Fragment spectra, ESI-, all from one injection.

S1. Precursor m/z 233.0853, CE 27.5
79.9577; 12
96.9601; 321 = HO4S-
233.0852; 999 = precursor
Interpretation: Ion C10H17O4S-, likely [M-H]- of C10H18O4S; structure open.
Ranked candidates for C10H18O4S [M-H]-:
11% [(3E,7E)-deca-3,7-dienyl] hydrogen sulfate, CCC=CCCC=CCCOS(=O)(=O)O
3% [(2E)-3,7-dimethylocta-2,6-dienyl] hydrogen sulfate, CC(C)=CCCC(C)=CCOS(=O)(=O)O
86% none of these

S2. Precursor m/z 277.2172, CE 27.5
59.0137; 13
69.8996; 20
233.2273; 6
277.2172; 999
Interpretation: The ion is C18H29O2-.

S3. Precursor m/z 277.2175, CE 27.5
57.0344; 5 = C3H5O-
59.0139; 20 = C2H3O2-
71.0138; 11 = C3H3O2-
215.1080; 6
233.1184; 8
233.1911; 7 = C16H25O- (loss of C2H4O)
250.0505; 5
275.2028; 7
277.2172; 999 = precursor
Interpretation: Tentatively the lipid FA 18:3 (C18H30O2, [M-H]-).

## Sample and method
Source given for the study: Laurus nobilis
Mass spectrometer: Q Exactive
Project: Reference metabolome of Laurus nobilis, several tissues, redundant spectra removed
